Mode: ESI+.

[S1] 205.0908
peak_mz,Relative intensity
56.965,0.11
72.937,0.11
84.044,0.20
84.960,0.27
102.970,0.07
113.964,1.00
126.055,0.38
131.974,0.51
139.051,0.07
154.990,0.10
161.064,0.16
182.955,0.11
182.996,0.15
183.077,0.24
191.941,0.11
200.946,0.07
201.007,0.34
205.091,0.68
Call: Tentative composition C8H14NO5+. The selected precursor is its M+1 isotope peak. Elutes at 6.5 min.

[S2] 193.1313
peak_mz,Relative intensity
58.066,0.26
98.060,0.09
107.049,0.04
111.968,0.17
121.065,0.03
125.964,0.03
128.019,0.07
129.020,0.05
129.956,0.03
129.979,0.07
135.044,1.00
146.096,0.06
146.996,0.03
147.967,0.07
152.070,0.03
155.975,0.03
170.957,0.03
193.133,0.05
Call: The ion is C9H18N2NaO+. This ion alone may not settle the call. Much of the strong signal is not assigned to this ion. Elutes at 6.3 min.

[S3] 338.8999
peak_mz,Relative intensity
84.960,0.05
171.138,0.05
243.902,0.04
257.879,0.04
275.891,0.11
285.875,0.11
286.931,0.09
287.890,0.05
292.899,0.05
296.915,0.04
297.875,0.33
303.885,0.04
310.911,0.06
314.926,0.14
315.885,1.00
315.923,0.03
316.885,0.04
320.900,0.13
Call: Reads as inorganic or metal-containing ion. (p = 0.80). Elutes at 7.5 min.

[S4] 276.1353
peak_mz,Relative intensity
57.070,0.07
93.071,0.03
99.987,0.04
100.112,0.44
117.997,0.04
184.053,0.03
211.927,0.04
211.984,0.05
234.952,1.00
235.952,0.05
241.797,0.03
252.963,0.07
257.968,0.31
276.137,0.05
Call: Small ions: 100.112 C6H14N+, 57.070 C4H9+. Elutes at 2.3 min.

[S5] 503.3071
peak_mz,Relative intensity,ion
59.040,0.06,
89.060,1.00,C4H9O2+ (piece *CCOCCO)
133.086,0.55,C6H13O3+ (piece *CCOCCOCCO)
253.732,0.06,
271.931,0.06,
444.826,0.12,
449.861,0.07,
Call: [M+H]+ of C22H46O12, probably undecaethylene glycol, OCCOCCOCCOCCOCCOCCOCCOCCOCCOCCOCCO. (p = 0.80). Elutes at 2.0 min.
Candidates for C22H46O12 [M+H]+, with the chance of each: undecaethylene glycol, OCCOCCOCCOCCOCCOCCOCCOCCOCCOCCOCCO: 0.80 | not listed: 0.20

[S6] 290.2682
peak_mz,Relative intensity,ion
56.050,0.03,C3H6N+
57.070,0.02,C4H9+
58.066,0.03,C3H8N+
71.086,0.03,C5H11+
74.060,0.07,C3H8NO+
83.891,0.02,
86.060,0.02,C4H8NO+
88.075,0.08,C4H10NO+
122.081,0.11,C4H12NO3+
184.889,0.02,
242.248,0.36,C15H32NO+ (loss of CH4O2)
268.057,0.02,
274.160,0.02,
290.268,1.00,precursor
Call: Tentatively N,N-bis(2-hydroxyethyl)dodecan-1-amine oxide, CCCCCCCCCCCC[N+]([O-])(CCO)CCO or a related isomer (C16H35NO3, [M+H]+). Likely class: Organonitrogen compounds. (p = 0.51). Elutes at 2.6 min.
Candidates for C16H35NO3 [M+H]+, with the chance of each: N,N-bis(2-hydroxyethyl)dodecan-1-amine oxide, CCCCCCCCCCCC[N+]([O-])(CCO)CCO: 0.30 | not listed: 0.70

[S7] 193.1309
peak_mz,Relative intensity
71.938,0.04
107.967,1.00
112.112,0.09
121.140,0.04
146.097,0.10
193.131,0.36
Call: The ion is C9H18N2NaO+. This ion alone may not settle the call. Much of the strong signal is not assigned to this ion. Elutes at 5.7 min.

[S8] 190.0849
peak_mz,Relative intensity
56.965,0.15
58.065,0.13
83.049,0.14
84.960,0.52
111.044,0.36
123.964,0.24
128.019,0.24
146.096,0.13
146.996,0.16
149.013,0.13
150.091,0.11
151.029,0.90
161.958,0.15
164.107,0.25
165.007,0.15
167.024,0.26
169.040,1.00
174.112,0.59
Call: Neutral losses: CO2 to 146.096. Small ions: 150.091 C9H12NO+, 146.096 C10H12N+, 111.044 C6H7O2+, 83.049 C5H7O+, 58.065 C3H8N+. Elutes at 7.4 min.

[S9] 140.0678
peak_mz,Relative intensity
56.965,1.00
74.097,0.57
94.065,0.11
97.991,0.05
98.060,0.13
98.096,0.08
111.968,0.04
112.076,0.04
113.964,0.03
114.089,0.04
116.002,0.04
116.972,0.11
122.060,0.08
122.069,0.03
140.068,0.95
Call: Small ions: 98.060 C5H8NO+. Elutes at 6.2 min.

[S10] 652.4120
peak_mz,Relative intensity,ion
53.893,0.05,
81.034,0.32,C5H5O+
83.049,0.10,C5H7O+
89.060,1.00,C4H9O2+ (piece *CCOCCO)
93.070,0.09,C7H9+
95.049,0.11,C6H7O+
95.086,0.09,C7H11+
109.064,0.07,C7H9O+
112.869,0.08,
125.060,0.08,C7H9O2+
131.086,0.12,C10H11+
133.086,0.51,C6H13O3+ (piece *CCOCCOCCO)
148.898,0.07,
177.112,0.12,C8H17O4+ (piece *CCOCCOCCOCCO)
208.158,0.07,
583.575,0.10,
631.026,0.10,
Call: [M+NH4]+ of C28H58O15, probably HO-PEG14-OH, OCCOCCOCCOCCOCCOCCOCCOCCOCCOCCOCCOCCOCCOCCO. (p = 0.76). Elutes at 2.0 min.
Candidates for C28H58O15 [M+NH4]+, with the chance of each: HO-PEG14-OH, OCCOCCOCCOCCOCCOCCOCCOCCOCCOCCOCCOCCOCCOCCO: 0.76 | not listed: 0.24

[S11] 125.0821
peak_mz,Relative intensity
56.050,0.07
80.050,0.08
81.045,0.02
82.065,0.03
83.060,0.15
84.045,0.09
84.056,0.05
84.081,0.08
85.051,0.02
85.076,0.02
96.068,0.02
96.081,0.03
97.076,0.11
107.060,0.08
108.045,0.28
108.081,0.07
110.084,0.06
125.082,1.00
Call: C5H9N4+; most likely C5H8N4 as [M+H]+. No structure assigned. Elutes at 2.7 min.

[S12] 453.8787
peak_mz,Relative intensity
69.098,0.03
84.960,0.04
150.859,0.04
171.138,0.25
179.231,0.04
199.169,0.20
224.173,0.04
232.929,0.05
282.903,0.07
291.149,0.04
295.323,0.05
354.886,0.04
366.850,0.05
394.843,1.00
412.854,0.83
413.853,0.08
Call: Reads as inorganic or metal-containing ion. (p = 0.80). Elutes at 6.7 min.

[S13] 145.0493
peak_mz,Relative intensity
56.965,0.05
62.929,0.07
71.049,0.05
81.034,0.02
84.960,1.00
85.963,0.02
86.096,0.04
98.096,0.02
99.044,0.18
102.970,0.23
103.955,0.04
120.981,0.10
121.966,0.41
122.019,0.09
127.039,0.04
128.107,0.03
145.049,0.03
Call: Tentative composition C6H9O4+. Much of the strong signal is not assigned to this ion. Elutes at 7.5 min.

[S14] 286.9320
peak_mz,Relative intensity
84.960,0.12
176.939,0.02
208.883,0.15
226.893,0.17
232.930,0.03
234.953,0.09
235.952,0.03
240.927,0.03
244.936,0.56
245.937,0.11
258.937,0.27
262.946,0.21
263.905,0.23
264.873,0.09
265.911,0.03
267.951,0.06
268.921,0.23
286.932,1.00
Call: Reads as inorganic or metal-containing ion. (p = 0.80). Elutes at 7.5 min.

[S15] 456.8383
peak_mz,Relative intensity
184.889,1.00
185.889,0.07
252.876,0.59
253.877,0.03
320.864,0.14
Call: Reads as inorganic or metal-containing ion. (p = 0.80). Elutes at 6.1 min.

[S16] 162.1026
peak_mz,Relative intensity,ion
50.900,0.02,
51.919,0.01,
62.000,0.02,
68.989,0.02,
88.893,0.02,
100.076,0.03,
120.055,0.02,C6H6N3+ (loss of C3H6)
121.076,0.02,C7H9N2+ (loss of C2H3N)
122.071,0.04,C6H8N3+ (loss of C3H4)
122.083,0.03,C7H10N2+•
134.071,0.07,C7H8N3+ (loss of C2H4)
135.091,0.04,C8H11N2+ (loss of HCN)
146.070,0.02,C8H8N3+ (loss of CH4)
162.102,1.00,precursor
Call: Tentative composition C9H12N3+. (p = 0.88). Elutes at 2.7 min.

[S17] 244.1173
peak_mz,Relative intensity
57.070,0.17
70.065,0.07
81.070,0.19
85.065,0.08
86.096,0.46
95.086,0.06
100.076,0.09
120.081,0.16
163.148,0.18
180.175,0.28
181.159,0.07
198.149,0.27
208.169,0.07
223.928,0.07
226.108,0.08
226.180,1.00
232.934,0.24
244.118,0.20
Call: The ion is C11H18NO5+. This scan alone may not settle the call. Much of the strong signal is not assigned to this ion. Elutes at 2.2 min.

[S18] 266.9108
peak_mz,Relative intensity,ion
73.029,0.19,
81.070,0.06,
84.960,0.75,
89.060,0.26,
102.970,0.17,
113.963,0.19,
131.974,0.06,
133.086,0.07,
174.900,0.21,C2HBrNaO3+ (loss of C2H4O4)
192.911,0.64,C2H3BrNaO4+ (loss of C2H2O3)
202.895,0.21,C3HBrNaO4+ (loss of CH2O2 + H2O)
210.922,0.19,C2H5BrNaO5+ (loss of C2O2)
220.906,1.00,C3H3BrNaO5+ (loss of CH2O2)
237.907,0.19,
238.916,0.35,C3H5BrNaO6+ (loss of CO)
244.937,0.29,
248.899,0.58,
266.911,0.42,precursor
Call: Tentative composition C4H5BrNaO7+. (p = 0.51). Elutes at 6.8 min.

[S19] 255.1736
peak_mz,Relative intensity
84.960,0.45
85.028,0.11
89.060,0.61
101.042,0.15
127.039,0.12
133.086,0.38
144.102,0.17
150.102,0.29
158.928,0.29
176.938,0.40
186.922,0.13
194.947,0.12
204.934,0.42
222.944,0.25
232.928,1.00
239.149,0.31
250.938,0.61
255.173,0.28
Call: Unassigned. Elutes at 6.3 min.

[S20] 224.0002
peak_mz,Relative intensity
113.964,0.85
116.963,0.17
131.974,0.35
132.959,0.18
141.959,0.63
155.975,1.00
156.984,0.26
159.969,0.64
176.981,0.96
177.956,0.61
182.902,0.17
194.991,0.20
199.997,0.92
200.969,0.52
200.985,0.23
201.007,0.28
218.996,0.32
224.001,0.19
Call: Reads as inorganic or metal-containing ion. (p = 0.80). Elutes at 6.8 min.

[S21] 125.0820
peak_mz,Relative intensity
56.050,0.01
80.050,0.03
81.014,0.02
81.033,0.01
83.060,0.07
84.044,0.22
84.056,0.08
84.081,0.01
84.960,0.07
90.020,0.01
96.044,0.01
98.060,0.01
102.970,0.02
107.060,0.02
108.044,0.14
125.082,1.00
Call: Tentative composition C5H9N4+. Elutes at 6.0 min.

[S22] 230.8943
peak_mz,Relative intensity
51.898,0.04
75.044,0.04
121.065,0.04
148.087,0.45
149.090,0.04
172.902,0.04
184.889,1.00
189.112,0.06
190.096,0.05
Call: Neutral losses: CH2O2 to 184.889. Elutes at 5.9 min.

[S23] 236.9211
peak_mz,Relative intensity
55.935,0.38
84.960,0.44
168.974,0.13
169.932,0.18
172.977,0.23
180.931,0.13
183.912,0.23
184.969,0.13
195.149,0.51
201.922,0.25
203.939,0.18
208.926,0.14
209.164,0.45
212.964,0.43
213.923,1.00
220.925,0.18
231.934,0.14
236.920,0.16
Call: Reads as inorganic or metal-containing ion. (p = 0.65). Elutes at 6.5 min.

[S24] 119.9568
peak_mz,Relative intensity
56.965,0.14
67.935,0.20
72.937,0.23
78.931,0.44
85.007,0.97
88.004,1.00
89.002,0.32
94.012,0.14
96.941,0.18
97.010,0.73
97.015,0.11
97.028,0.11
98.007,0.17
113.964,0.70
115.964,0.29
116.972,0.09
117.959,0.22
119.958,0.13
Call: No annotation. Elutes at 6.3 min.

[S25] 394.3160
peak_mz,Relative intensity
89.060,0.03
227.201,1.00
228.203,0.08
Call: C20H44NO6+; most likely C20H40O6 as [M+NH4]+. No structure assigned. Much of the strong signal is not assigned to this ion. Elutes at 2.6 min.

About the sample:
Mass spectrometer: Q Exactive
Study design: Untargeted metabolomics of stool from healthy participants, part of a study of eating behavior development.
Run type: blank
Method: C18 RP-UHPLC, Q Exactive, positive mode
Title: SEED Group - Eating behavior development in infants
